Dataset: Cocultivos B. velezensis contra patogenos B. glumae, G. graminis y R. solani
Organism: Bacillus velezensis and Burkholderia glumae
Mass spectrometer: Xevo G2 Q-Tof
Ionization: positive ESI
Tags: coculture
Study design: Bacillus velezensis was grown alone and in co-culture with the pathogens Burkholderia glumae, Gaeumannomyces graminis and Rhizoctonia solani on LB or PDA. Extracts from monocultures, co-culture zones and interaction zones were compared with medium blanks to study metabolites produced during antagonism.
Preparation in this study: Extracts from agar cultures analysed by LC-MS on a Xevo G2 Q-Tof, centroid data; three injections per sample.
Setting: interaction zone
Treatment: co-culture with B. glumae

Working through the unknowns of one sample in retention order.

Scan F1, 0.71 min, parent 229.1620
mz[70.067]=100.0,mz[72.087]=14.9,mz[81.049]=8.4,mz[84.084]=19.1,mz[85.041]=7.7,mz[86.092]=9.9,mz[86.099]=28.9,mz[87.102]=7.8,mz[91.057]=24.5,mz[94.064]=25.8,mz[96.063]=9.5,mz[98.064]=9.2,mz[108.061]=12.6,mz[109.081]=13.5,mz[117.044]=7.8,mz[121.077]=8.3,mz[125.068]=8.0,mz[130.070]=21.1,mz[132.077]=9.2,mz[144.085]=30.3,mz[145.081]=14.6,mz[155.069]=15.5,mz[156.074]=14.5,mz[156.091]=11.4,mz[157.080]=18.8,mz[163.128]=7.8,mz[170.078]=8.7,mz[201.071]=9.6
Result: No annotation.

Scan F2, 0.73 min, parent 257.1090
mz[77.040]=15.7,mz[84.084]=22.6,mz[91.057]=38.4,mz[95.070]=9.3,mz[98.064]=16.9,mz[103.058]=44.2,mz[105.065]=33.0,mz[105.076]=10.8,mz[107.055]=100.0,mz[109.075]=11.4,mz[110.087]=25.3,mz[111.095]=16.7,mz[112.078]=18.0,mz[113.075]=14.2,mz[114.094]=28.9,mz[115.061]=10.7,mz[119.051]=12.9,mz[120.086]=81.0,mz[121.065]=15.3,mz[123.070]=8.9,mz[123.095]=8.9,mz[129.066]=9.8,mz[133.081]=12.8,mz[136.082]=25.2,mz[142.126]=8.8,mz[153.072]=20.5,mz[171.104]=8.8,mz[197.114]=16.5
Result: Unknown.

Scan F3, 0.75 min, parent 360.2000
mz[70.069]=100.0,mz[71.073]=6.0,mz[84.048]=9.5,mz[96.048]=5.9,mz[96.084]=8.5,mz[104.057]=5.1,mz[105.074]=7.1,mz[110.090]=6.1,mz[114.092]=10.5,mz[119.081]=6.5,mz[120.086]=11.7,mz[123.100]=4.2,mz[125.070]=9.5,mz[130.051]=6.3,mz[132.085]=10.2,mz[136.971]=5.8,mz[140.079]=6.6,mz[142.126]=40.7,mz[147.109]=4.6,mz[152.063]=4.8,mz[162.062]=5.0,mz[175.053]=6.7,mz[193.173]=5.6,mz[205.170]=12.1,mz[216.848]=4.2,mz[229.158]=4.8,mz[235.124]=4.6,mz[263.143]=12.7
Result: Small ions: 130.051 C5H8NO3+, 114.092 C6H12NO+.

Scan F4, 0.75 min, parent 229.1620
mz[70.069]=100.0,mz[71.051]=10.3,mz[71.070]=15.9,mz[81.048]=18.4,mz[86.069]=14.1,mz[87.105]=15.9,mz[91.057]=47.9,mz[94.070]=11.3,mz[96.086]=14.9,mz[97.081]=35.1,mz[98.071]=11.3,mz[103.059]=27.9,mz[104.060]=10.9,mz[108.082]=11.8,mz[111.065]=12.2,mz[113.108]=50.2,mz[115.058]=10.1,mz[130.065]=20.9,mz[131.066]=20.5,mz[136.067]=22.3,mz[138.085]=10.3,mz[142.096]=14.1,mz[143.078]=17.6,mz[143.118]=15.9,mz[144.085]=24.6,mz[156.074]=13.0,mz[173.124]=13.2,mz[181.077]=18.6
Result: Unknown.

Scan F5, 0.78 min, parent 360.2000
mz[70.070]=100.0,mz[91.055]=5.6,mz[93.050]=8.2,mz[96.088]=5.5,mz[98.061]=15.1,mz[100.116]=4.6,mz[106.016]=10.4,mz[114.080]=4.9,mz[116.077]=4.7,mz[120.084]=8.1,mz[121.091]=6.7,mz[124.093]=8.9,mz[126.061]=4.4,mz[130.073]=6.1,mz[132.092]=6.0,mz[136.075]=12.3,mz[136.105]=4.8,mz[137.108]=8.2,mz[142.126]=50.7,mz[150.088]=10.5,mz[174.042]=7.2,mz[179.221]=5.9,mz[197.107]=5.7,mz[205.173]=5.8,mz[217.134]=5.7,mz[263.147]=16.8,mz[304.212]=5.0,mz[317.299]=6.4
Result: Small ions: 137.108 C8H13N2+, 98.061 C5H8NO+, 91.055 C7H7+.

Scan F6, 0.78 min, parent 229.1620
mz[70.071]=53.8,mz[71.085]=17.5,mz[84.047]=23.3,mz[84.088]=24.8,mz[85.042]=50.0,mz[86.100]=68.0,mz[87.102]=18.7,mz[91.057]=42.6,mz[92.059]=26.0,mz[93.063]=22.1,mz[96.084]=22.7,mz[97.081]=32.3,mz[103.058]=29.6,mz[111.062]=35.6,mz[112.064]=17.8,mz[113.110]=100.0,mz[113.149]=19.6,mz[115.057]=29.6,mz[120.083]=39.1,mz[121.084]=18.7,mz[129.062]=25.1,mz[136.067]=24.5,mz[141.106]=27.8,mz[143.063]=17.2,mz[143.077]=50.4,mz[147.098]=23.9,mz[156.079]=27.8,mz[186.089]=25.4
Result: Small ions: 71.085 C5H11+.

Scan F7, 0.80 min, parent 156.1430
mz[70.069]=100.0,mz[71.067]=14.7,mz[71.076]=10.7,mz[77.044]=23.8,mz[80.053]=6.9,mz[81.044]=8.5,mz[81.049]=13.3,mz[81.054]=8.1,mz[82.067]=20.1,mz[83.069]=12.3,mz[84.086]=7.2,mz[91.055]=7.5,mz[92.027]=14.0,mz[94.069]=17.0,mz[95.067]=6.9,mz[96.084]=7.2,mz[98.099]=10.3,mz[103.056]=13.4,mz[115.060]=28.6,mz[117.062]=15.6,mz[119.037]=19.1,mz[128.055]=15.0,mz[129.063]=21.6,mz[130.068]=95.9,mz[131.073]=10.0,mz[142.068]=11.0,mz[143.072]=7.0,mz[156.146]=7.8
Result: Not annotated.

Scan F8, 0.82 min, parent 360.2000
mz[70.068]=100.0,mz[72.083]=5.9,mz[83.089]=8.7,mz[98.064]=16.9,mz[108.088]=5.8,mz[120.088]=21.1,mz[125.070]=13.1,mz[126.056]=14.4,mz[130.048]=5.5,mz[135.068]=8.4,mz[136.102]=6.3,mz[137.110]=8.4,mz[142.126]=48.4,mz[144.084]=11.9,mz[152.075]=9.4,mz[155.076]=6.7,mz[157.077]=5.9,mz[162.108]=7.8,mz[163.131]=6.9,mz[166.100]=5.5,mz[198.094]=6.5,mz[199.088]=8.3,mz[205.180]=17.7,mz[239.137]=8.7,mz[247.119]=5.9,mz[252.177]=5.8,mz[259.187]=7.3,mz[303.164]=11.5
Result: Small ions: 157.077 C10H9N2+, 126.056 C6H8NO2+.
